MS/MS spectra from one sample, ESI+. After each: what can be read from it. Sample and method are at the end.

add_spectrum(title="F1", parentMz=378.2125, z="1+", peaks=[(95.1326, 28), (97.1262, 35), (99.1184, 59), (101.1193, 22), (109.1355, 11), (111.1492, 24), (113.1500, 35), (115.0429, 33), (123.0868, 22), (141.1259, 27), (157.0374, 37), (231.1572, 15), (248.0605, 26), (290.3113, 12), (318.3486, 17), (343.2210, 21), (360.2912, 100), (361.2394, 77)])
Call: Tentative composition C17H32NO8+. A better scan would help confirm this. tR 16.0 min.

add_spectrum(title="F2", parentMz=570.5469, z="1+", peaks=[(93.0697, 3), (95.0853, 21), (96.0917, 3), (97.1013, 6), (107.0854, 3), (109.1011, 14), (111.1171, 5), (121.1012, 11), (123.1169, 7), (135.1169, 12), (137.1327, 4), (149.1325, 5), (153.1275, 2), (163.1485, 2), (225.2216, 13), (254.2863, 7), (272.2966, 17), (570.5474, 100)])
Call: Low-mass fragments fit 163.1485 C12H19+, 153.1275 C10H17O+, 149.1325 C11H17+, 137.1327 C10H17+, 135.1169 C10H15+, 123.1169 C9H15+, 121.1012 C9H13+, 111.1171 C8H15+, 109.1011 C8H13+, 107.0854 C8H11+, 97.1013 C7H13+, 95.0853 C7H11+, 93.0697 C7H9+. tR 16.1 min.

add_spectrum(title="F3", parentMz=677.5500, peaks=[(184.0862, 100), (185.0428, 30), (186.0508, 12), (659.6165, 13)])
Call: Tentative composition C37H76N2O6P+. What was isolated is the M+2 isotope of that ion. Confidence 0.62. tR 16.0 min.

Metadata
Organism: Homo sapiens
MS platform: LTQ Velos ETD
Study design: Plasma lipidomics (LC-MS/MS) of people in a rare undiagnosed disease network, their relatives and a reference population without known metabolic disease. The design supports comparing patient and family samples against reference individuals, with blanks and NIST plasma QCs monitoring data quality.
Method: LC-MS/MS lipidomics positive mode
Clinical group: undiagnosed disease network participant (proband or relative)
Material: blood plasma
Title: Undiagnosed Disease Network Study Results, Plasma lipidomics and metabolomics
